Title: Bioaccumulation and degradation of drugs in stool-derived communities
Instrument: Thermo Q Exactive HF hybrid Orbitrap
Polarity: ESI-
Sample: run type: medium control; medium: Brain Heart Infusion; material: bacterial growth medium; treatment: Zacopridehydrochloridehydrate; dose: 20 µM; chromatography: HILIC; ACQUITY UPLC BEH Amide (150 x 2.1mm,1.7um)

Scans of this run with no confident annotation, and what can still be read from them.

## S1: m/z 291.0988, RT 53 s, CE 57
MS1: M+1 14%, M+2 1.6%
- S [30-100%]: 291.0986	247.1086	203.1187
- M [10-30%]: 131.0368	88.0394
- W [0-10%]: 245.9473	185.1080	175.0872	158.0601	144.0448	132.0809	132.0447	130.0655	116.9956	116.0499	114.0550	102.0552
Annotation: Best ion formula, uncertain: C14H15N2O5-.
Annotated peaks: 291.0986 C14H15N2O5- precursor; 247.1086 C13H15N2O3- loss of CO2; 203.1187 C12H15N2O- loss of C2O4; 185.1080 C12H13N2-; 175.0872 C10H11N2O-; 132.0809 C9H10N-; 132.0447 C8H6NO-; 130.0655 C9H8N-; 116.0499 C8H6N-; 114.0550 C5H8NO2-; 102.0552 C4H8NO2-; 88.0394 C3H6NO2-

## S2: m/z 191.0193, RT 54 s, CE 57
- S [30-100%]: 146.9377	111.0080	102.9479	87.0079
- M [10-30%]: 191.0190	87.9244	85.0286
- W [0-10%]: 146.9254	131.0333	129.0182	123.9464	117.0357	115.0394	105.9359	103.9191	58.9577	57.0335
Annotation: Citric acid, O=C(O)CC(O)(CC(=O)O)C(=O)O; C6H8O7, [M-H]-. No standard was run. Some main peaks are unassigned, so the spectrum may be mixed. The spectrum may be mixed.

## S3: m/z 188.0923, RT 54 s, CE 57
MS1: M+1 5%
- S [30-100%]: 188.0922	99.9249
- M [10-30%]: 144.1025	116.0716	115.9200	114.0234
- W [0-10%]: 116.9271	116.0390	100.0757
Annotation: C8H14NO4-; most likely C8H15NO4 as [M-H]-. No structure assigned.

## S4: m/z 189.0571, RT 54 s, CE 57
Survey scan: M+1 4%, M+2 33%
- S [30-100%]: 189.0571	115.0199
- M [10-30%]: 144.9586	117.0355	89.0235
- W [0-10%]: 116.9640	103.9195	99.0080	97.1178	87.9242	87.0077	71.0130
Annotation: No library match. No formula scored well.

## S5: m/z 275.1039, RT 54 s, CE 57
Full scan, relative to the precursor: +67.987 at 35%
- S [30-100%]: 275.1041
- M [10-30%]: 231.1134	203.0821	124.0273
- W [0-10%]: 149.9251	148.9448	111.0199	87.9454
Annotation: Best ion formula, uncertain: C14H15N2O4-. A better scan would help confirm this.
Annotated peaks: 275.1041 C14H15N2O4- precursor; 231.1134 C13H15N2O2- loss of CO2; 203.0821 C11H11N2O2- loss of C3H4O2; 111.0199 C4H3N2O2-

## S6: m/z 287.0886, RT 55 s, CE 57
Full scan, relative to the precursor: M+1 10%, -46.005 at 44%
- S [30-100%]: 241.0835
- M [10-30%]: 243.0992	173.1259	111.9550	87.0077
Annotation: Best ion formula, uncertain: C9H20O8P-.
Annotated peaks: 243.0992 C8H20O6P- loss of CO2; 241.0835 C8H18O6P- loss of CH2O2; 87.0077 C3H3O3-

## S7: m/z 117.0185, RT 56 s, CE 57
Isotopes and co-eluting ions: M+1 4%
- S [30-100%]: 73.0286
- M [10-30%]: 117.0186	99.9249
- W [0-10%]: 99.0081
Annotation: Likely Succinic acid, O=C(O)CCC(=O)O (C4H6O4, [M-H]-).
Ranked candidates for C4H6O4 [M-H]-: Succinic acid, O=C(O)CCC(=O)O (0.75); none of these (0.25)
Annotated peaks: 117.0186 C4H5O4- precursor; 99.0081 C4H3O3- loss of H2O; 73.0286 C3H5O2- loss of CO2

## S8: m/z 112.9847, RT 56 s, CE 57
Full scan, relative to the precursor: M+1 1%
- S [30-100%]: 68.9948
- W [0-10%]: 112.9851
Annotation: Tentatively Trifluoroacetic acid, O=C(O)C(F)(F)F (C2HF3O2, [M-H]-).
Ranked candidates for C2HF3O2 [M-H]-: Trifluoroacetic acid, O=C(O)C(F)(F)F (0.64); none of these (0.36)
Annotated peaks: 112.9851 C2F3O2- precursor; 68.9948 CF3- loss of CO2

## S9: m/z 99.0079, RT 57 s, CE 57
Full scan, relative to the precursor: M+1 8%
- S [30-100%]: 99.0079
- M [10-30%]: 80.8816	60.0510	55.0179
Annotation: Best ion formula, uncertain: C4H3O3-.

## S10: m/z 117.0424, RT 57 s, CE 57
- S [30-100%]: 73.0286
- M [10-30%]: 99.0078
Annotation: Best ion formula, uncertain: C2H5N4O2-. A better scan would help confirm this. The spectrum may be mixed.
Ranked candidates for C2H6N4O2 [M-H]-: Biurea, NC(=O)NNC(N)=O (0.18); none of these (0.82)

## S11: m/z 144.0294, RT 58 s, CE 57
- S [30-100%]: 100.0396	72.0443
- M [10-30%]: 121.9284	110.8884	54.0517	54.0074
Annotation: Best ion formula, uncertain: C5H6NO4-.
Ranked candidates for C5H7NO4 [M-H]-: 2-formamido-3-oxobutanoic acid, CC(=O)C(NC=O)C(=O)O (0.05); 2-acetamido-3-oxopropanoic acid, CC(=O)NC(C=O)C(=O)O (in silico) (0.05); none of these (0.90)
Annotated peaks: 100.0396 C4H6NO2- loss of CO2; 72.0443 C3H6NO- loss of C2O3

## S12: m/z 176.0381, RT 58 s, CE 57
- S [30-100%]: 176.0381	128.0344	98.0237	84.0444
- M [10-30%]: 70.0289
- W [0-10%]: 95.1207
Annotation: Likely N-formyl-l-methionine, CSCCC(NC=O)C(=O)O (C6H11NO3S, [M-H]-).
Ranked candidates for C6H11NO3S [M-H]-: N-formyl-l-methionine, CSCCC(NC=O)C(=O)O (0.74); none of these (0.26)
Annotated peaks: 176.0381 C6H10NO3S- precursor; 128.0344 C5H6NO3- loss of CH4S; 98.0237 C4H4NO2- loss of C2H6OS; 84.0444 C4H6NO- loss of C2H4O2S; 70.0289 C3H4NO-

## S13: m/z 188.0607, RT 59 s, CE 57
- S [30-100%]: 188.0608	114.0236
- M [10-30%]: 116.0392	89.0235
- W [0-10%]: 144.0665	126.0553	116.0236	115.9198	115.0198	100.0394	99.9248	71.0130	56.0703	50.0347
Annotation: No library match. No formula scored well.

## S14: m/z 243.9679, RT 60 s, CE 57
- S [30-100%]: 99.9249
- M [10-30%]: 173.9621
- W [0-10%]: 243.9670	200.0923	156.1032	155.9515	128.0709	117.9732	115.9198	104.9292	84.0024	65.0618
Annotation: Likely inorganic or metal-containing ion.

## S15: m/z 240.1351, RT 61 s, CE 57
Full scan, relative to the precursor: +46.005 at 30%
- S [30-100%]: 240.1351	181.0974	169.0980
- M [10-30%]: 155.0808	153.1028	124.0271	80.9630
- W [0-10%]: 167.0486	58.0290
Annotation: Tentatively CC(C)CC1NC(=O)C(CCC(N)=O)NC1=O or a related isomer (C11H19N3O3, [M-H]-). Class: Carboxylic acids and derivatives.
Ranked candidates for C11H19N3O3 [M-H]-: CC(C)CC1NC(=O)C(CCC(N)=O)NC1=O (0.52); 3-(5-butan-2-yl-3,6-dioxopiperazin-2-yl)propanamide, CCC(C)C1NC(=O)C(CCC(N)=O)NC1=O (in silico) (0.03); none of these (0.45)
Annotated peaks: 240.1351 C11H18N3O3- precursor; 181.0974 C9H13N2O2- loss of C2H5NO; 169.0980 C8H13N2O2- loss of C3H5NO; 155.0808 C7H11N2O2- loss of C4H7NO; 153.1028 C8H13N2O- loss of C3H5NO2; 58.0290 C2H4NO-

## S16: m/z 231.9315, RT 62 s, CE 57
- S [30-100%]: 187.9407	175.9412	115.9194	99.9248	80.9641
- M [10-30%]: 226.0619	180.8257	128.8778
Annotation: Likely inorganic or metal-containing ion.

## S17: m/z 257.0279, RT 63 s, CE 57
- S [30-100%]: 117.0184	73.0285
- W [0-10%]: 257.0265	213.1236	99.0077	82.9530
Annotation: Best ion formula, uncertain: C10H9O8-. A better scan would help confirm this.
Annotated peaks: 257.0265 C10H9O8- precursor; 117.0184 C4H5O4-; 99.0077 C4H3O3-; 73.0285 C3H5O2-

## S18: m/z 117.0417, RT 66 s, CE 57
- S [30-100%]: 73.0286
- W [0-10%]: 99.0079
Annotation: Best ion formula, uncertain: C2H5N4O2-. The spectrum may be mixed.
Ranked candidates for C2H6N4O2 [M-H]-: Biurea, NC(=O)NNC(N)=O (0.28); none of these (0.72)

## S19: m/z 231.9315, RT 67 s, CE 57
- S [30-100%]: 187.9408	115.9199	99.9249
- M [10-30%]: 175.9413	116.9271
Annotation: Likely inorganic or metal-containing ion.

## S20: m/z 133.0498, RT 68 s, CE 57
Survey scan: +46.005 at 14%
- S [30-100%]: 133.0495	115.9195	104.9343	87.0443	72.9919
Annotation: Best ion formula, uncertain: C5H9O4-.
Annotated peaks: 133.0495 C5H9O4- precursor; 87.0443 C4H7O2- loss of CH2O2; 72.9919 C2HO3- loss of C3H8O

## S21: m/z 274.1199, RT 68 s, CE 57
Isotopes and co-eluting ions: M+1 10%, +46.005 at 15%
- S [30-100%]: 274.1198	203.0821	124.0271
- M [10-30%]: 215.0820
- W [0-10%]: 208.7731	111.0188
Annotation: Likely Cyclo(S-Phe-S-Gln), NC(=O)CCC1NC(=O)C(Cc2ccccc2)NC1=O or a close isomer (C14H17N3O3, [M-H]-). Class: Carboxylic acids and derivatives.
Ranked candidates for C14H17N3O3 [M-H]-: Cyclo(S-Phe-S-Gln), NC(=O)CCC1NC(=O)C(Cc2ccccc2)NC1=O (0.70); none of these (0.30)
Annotated peaks: 274.1198 C14H16N3O3- precursor; 215.0820 C12H11N2O2- loss of C2H5NO; 203.0821 C11H11N2O2- loss of C3H5NO; 111.0188 C4H3N2O2-

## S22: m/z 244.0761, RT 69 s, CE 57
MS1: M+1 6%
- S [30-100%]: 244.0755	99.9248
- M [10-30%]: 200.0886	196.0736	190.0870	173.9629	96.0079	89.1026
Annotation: C9H14N3O3S-; most likely C9H15N3O3S as [M-H]-. No structure assigned. Some main peaks are unassigned, so the spectrum may be mixed.

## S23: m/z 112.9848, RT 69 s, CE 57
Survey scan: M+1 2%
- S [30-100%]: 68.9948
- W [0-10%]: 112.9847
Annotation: Likely Trifluoroacetic acid, O=C(O)C(F)(F)F (C2HF3O2, [M-H]-). A better scan would help confirm this.
Ranked candidates for C2HF3O2 [M-H]-: Trifluoroacetic acid, O=C(O)C(F)(F)F (0.78); none of these (0.22)
Annotated peaks: 112.9847 C2F3O2- precursor; 68.9948 CF3- loss of CO2

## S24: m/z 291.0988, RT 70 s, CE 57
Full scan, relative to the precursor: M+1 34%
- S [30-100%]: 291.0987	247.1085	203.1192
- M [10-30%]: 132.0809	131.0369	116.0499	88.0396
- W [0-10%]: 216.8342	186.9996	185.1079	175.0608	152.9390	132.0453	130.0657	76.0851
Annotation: Best ion formula, uncertain: C14H15N2O5-.
Annotated peaks: 291.0987 C14H15N2O5- precursor; 247.1085 C13H15N2O3- loss of CO2; 203.1192 C12H15N2O- loss of C2O4; 185.1079 C12H13N2-; 175.0608 C7H11O5-; 132.0809 C9H10N-; 132.0453 C8H6NO-; 130.0657 C9H8N-; 116.0499 C8H6N-; 88.0396 C3H6NO2-

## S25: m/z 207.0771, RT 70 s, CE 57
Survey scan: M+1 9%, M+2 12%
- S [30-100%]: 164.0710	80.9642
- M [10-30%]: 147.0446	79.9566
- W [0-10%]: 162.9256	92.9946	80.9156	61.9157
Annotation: Likely N-carbamoylphenylalanine, NC(=O)NC(Cc1ccccc1)C(=O)O (C10H12N2O3, [M-H]-). Class: Carboxylic acids and derivatives.
Ranked candidates for C10H12N2O3 [M-H]-: N-carbamoylphenylalanine, NC(=O)NC(Cc1ccccc1)C(=O)O (0.75); none of these (0.25)
Annotated peaks: 164.0710 C9H10NO2- loss of HNCO; 147.0446 C9H7O2- from *C(Cc1ccccc1)C(=O)O
